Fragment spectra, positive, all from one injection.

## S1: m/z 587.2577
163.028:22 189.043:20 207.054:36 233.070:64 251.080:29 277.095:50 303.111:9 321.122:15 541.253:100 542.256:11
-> Neutral losses: CH2O2 to 541.253. RT = 170 s

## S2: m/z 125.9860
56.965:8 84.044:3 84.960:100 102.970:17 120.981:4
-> Likely calcium adduct ion: CaC3H4NO2+. RT = 171 s

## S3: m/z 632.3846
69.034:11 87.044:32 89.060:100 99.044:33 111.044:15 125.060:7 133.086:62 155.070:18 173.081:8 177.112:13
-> Best ion formula, uncertain: C28H58NO14+. RT = 174 s.
Assigned peaks: 69.034: C4H5O+ | 87.044: C4H7O2+ | 89.060: C4H9O2+ | 99.044: C5H7O2+ | 111.044: C6H7O2+ | 125.060: C7H9O2+ | 155.070: C8H11O3+ | 173.081: C8H13O4+ | 177.112: C8H17O4+

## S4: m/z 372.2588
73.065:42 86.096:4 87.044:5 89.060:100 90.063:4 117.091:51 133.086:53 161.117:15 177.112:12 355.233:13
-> [M+NH4]+ of C16H34O8, probably CCOCCOCCOCCOCCOCCOCCOCCO. Class: Organooxygen compounds. RT = 174 s.
Possible structures for C16H34O8 [M+NH4]+ (probability): CCOCCOCCOCCOCCOCCOCCOCCO, p=0.73 | other, p=0.27
Assigned peaks: 73.065: C4H9O+ | 87.044: C4H7O2+ | 89.060: C4H9O2+ | 117.091: C6H13O2+ | 161.117: C8H17O3+ | 177.112: C8H17O4+ | 355.233: C16H35O8+ (NH3 lost)

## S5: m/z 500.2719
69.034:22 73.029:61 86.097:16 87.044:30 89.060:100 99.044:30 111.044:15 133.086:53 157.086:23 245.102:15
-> Best ion formula, uncertain: C27H38N3O6+. This scan alone may not settle the call. RT = 173 s.
Assigned peaks: 69.034: C4H5O+ | 73.029: C3H5O2+ | 86.097: C5H12N+ | 87.044: C4H7O2+ | 99.044: C5H7O2+ | 111.044: C6H7O2+ | 157.086: C8H13O3+ | 245.102: C11H17O6+

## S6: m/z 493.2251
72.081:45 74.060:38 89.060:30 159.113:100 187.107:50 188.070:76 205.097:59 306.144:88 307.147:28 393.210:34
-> By mass alone: 159.113 C7H15N2O2+, 89.060 C4H9O2+, 74.060 C3H8NO+, 72.081 C4H10N+. Commonly read as 89.060 (polyethylene glycol unit), though other structures fit. RT = 174 s

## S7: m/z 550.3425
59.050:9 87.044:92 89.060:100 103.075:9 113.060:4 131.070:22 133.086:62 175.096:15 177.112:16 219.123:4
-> Likely formula C23H48O13 ([M+NH4]+, ion C23H52NO13+). RT = 173 s.
Assigned peaks: 59.050: C3H7O+ | 87.044: C4H7O2+ | 89.060: C4H9O2+ | 103.075: C5H11O2+ | 113.060: C6H9O2+ | 131.070: C6H11O3+ | 175.096: C8H15O4+ | 177.112: C8H17O4+ | 219.123: C10H19O5+

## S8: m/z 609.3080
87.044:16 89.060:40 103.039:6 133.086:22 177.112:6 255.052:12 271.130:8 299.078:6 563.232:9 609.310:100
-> By mass alone: 103.039 C4H7O3+, 89.060 C4H9O2+, 87.044 C4H7O2+. Commonly read as 89.060 (polyethylene glycol unit), though other structures fit. RT = 169 s

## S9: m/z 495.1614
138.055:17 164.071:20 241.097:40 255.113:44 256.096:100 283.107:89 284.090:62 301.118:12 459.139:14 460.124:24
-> Best ion formula, uncertain: C22H27N2O11+. RT = 171 s.
Assigned peaks: 138.055: C7H8NO2+ | 164.071: C9H10NO2+ | 241.097: C14H13N2O2+ | 255.113: C15H15N2O2+ | 256.096: C15H14NO3+ | 283.107: C16H15N2O3+ | 284.090: C13H16O7+• | 301.118: C16H17N2O4+ | 459.139: C22H23N2O9+ (2 H2O lost) | 460.124: C22H22NO10+ (H2O + NH3 lost)

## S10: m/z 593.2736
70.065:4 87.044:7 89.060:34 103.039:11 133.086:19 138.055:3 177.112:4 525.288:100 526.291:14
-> By mass alone: 103.039 C4H7O3+, 89.060 C4H9O2+, 87.044 C4H7O2+. Commonly read as 89.060 (polyethylene glycol unit), though other structures fit. RT = 171 s

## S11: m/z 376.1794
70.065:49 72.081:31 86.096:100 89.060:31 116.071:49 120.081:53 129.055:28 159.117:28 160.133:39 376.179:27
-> Best ion formula, uncertain: C17H30NO6S+. This scan alone may not settle the call. RT = 172 s.
Assigned peaks: 70.065: C4H8N+ | 72.081: C4H10N+ | 86.096: C5H12N+ | 89.060: C4H9O2+ | 116.071: C5H10NO2+ | 120.081: C8H10N+ | 129.055: C6H9O3+ | 159.117: C12H15+ | 160.133: C8H18NO2+ | 376.179: C17H30NO6S+ precursor

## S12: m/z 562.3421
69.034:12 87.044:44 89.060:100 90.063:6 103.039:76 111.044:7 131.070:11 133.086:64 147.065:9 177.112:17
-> Likely formula C24H48O13 ([M+NH4]+, ion C24H52NO13+). RT = 172 s.
Possible structures for C24H48O13 [M+NH4]+ (probability): COC(=O)CCOCCOCCOCCOCCOCCOCCOCCOCCOCCOCCO, p=0.40 | O=C(O)CCCOCCOCCOCCOCCOCCOCCOCCOCCOCCOCCO (in silico), p=0.04 | other, p=0.56
Assigned peaks: 69.034: C4H5O+ | 87.044: C4H7O2+ | 89.060: C4H9O2+ | 103.039: C4H7O3+ | 111.044: C6H7O2+ | 131.070: C6H11O3+ | 147.065: C6H11O4+ | 177.112: C8H17O4+

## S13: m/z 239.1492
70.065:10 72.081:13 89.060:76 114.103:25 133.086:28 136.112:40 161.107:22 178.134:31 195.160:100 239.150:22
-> Composition C11H19N4O2+; not identified further. This scan alone may not settle the call. RT = 173 s.
Assigned peaks: 70.065: C4H8N+ | 72.081: C4H10N+ | 114.103: C5H12N3+ | 136.112: C9H14N+ | 161.107: C10H13N2+ (CH6N2O2 lost) | 178.134: C10H16N3+ (CH3NO2 lost) | 195.160: C10H19N4+ (CO2 lost) | 239.150: C11H19N4O2+ precursor

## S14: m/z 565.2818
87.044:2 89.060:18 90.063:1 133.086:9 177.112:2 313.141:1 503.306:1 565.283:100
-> Likely formula C24H46O13 ([M+Na]+, ion C24H46NaO13+). This ion alone may not settle the call. RT = 169 s.
Assigned peaks: 87.044: C4H7O2+ | 89.060: C4H9O2+ | 177.112: C8H17O4+ | 565.283: C24H46NaO13+ precursor

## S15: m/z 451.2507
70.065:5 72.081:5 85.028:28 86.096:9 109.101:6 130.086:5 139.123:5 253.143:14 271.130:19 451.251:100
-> By mass alone: 139.123 C8H15N2+, 130.086 C6H12NO2+, 109.101 C8H13+, 86.096 C5H12N+, 85.028 C4H5O2+, 72.081 C4H10N+, 70.065 C4H8N+. Commonly read as 86.096 (leucine or isoleucine immonium), 70.065 (proline immonium), though other structures fit. Candidate ion formulas, none certain: C17H35N6O8+, score 0.10. RT = 168 s

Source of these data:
Source: Homo sapiens
Mass spectrometer: Q Exactive
Study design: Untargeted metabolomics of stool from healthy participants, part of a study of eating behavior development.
Clinical group: healthy
Extract: ethanol-water (9:1)
Method: C18 RP-UHPLC, Q Exactive, positive mode
Material: stool
Project: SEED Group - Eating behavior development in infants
